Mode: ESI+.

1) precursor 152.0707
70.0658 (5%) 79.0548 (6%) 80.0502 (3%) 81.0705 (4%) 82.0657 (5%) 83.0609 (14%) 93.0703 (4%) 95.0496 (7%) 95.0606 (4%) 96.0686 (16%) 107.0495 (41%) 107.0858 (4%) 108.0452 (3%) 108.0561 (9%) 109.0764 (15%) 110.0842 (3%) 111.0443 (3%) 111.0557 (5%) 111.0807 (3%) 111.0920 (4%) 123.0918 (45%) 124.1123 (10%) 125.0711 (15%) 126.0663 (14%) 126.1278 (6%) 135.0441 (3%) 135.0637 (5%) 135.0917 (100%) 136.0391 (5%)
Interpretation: Composition C8H10NO2+; not identified further. Some main peaks are unassigned, so the spectrum may be mixed. Observed at 8.1 min.

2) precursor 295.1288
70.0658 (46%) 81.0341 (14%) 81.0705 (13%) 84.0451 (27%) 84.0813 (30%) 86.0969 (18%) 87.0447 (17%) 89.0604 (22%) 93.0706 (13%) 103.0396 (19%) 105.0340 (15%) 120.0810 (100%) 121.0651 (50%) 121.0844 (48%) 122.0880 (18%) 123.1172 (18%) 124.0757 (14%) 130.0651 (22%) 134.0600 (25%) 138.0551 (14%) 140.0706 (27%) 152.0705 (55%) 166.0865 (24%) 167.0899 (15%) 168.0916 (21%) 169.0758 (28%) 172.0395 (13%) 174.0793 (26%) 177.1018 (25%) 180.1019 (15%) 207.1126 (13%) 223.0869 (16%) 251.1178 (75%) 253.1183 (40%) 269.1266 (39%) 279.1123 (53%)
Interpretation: Ion C14H19N2O5+, likely [M+H]+ of C14H18N2O5; structure open. Class: Carboxylic acids and derivatives. Observed at 8.1 min.
Peak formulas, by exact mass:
269.1266 C13H19NO5+•
253.1183 C12H17N2O4+
223.0869 C14H11N2O+
207.1126 C11H15N2O2+
180.1019 C10H14NO2+
177.1018 C10H13N2O+
174.0793 C10H10N2O+•
169.0758 C11H9N2+
166.0865 C9H12NO2+
152.0705 C8H10NO2+
140.0706 C7H10NO2+
138.0551 C7H8NO2+
134.0600 C8H8NO+
130.0651 C9H8N+
124.0757 C7H10NO+
123.1172 C9H15+
121.0651 C8H9O+
120.0810 C8H10N+
105.0340 C7H5O+
103.0396 C4H7O3+
93.0706 C7H9+
89.0604 C4H9O2+
87.0447 C4H7O2+
86.0969 C5H12N+
84.0813 C5H10N+
84.0451 C4H6NO+
81.0705 C6H9+
81.0341 C5H5O+
70.0658 C4H8N+
Possible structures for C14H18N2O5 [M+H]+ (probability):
Glutamylphenylalanine, NC(CCC(=O)NC(Cc1ccccc1)C(=O)O)C(=O)O, p=10%
CC(=O)NC(CO)C(=O)NC(Cc1ccccc1)C(=O)O, p=7%
something else, p=83%

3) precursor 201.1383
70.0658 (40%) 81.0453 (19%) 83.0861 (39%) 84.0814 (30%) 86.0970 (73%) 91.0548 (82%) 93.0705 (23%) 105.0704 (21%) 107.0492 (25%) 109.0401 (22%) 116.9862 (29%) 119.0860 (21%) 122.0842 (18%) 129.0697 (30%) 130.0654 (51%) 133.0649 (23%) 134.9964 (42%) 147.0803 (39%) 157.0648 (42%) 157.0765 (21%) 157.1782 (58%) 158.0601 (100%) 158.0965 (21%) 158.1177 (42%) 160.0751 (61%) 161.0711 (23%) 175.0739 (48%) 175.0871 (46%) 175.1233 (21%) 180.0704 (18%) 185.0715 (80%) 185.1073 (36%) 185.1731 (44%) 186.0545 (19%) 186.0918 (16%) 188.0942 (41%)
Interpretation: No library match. No formula scored well. Low-mass fragments fit 158.0965 C11H12N+, 157.0765 C10H9N2+, 130.0654 C9H8N+, 129.0697 C10H9+, 119.0860 C9H11+, 105.0704 C8H9+, 93.0705 C7H9+, 91.0548 C7H7+, 86.0970 C5H12N+, 84.0814 C5H10N+, 83.0861 C6H11+, 81.0453 C4H5N2+, 70.0658 C4H8N+. Often a marker: 130.0654 (indole methylene), 91.0548 (benzyl or tropylium), 86.0970 (leucine or isoleucine immonium); isomers are possible. Observed at 8.2 min.

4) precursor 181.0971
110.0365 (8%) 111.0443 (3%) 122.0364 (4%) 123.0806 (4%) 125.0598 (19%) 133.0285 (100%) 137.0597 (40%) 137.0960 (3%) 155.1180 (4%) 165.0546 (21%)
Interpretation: Tentative composition C9H13N2O2+. A better scan would help confirm this. Some main peaks are unassigned, so the spectrum may be mixed. Observed at 8.2 min.

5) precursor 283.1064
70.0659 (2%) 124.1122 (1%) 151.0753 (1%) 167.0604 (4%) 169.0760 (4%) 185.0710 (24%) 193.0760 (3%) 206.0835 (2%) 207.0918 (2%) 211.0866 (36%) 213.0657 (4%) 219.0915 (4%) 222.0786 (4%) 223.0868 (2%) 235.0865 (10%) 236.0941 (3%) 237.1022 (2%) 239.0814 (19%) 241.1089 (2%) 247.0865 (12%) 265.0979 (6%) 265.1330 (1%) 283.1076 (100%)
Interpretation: Ion C16H15N2O3+, likely [M+H]+ of C16H14N2O3; structure open. Observed at 8.1 min.
Peak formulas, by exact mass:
283.1076 C16H15N2O3+ precursor
265.0979 C16H13N2O2+
247.0865 C16H11N2O+
239.0814 C14H11N2O2+
237.1022 C15H13N2O+
235.0865 C15H11N2O+
223.0868 C14H11N2O+
222.0786 C14H10N2O+•
219.0915 C15H11N2+
213.0657 C12H9N2O2+
211.0866 C13H11N2O+
207.0918 C14H11N2+
193.0760 C13H9N2+
185.0710 C11H9N2O+
169.0760 C11H9N2+
167.0604 C11H7N2+
70.0659 C4H8N+

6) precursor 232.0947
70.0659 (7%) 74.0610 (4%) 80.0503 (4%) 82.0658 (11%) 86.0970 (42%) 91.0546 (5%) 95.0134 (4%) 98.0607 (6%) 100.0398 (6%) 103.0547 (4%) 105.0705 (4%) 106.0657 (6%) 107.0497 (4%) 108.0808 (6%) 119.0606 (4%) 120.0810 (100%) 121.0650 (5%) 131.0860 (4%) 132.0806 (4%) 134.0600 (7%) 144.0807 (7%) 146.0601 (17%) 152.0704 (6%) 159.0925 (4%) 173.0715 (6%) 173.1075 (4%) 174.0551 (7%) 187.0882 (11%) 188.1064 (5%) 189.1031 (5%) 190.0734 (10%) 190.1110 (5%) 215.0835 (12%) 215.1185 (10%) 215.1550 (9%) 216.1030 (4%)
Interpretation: Tentative composition C11H15NNaO3+. Another ion of the same compound would help confirm this. Observed at 8.2 min.
Peak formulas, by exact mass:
152.0704 C8H10NO2+
146.0601 C9H8NO+
144.0807 C10H10N+
134.0600 C8H8NO+
132.0806 C9H10N+
121.0650 C8H9O+
120.0810 C8H10N+
108.0808 C7H10N+
106.0657 C7H8N+
103.0547 C8H7+
100.0398 C4H6NO2+
98.0607 C5H8NO+
91.0546 C7H7+
86.0970 C5H12N+
82.0658 C5H8N+
70.0659 C4H8N+

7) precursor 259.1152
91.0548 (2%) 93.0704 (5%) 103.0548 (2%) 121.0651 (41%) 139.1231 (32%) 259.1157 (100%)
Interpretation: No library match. Ranked ion formulas (unconfirmed): C8H15N6O4+, score 0.11. Low-mass fragments fit 139.1231 C8H15N2+, 121.0651 C8H9O+, 103.0548 C8H7+, 93.0704 C7H9+. Observed at 8.2 min.

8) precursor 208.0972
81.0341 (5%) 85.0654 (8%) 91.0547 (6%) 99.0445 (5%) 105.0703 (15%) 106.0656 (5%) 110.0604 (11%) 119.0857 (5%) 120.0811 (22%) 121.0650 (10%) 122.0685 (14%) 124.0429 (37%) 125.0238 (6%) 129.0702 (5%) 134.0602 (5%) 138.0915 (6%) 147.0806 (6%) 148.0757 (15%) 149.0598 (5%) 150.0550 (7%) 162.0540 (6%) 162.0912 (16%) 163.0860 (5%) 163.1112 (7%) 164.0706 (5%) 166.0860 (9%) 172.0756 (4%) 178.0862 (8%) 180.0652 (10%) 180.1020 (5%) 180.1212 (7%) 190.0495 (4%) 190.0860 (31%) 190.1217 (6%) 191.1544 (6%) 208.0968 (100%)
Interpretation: Tentative composition C11H14NO3+. Observed at 8.2 min.
Peak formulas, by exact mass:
208.0968 C11H14NO3+ precursor
190.0860 C11H12NO2+
180.1020 C10H14NO2+
180.0652 C9H10NO3+
178.0862 C10H12NO2+
172.0756 C11H10NO+
166.0860 C9H12NO2+
164.0706 C9H10NO2+
162.0912 C10H12NO+
150.0550 C8H8NO2+
149.0598 C9H9O2+
148.0757 C9H10NO+
147.0806 C10H11O+
138.0915 C8H12NO+
134.0602 C8H8NO+
129.0702 C10H9+
125.0238 C6H5O3+
121.0650 C8H9O+
120.0811 C8H10N+
119.0857 C9H11+
110.0604 C6H8NO+
106.0656 C7H8N+
105.0703 C8H9+
99.0445 C5H7O2+
91.0547 C7H7+
85.0654 C5H9O+
81.0341 C5H5O+
Possible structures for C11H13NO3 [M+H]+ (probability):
N-(2-hydroxyphenyl)-4-oxopentanamide, CC(=O)CCC(=O)Nc1ccccc1O, p=7%
N-acetylphenylalanine, CC(=O)NC(Cc1ccccc1)C(=O)O, p=3%
something else, p=90%

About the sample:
MS platform: Q Exactive
Extract: methanol
Run type: medium control
Medium: MYM
Dataset: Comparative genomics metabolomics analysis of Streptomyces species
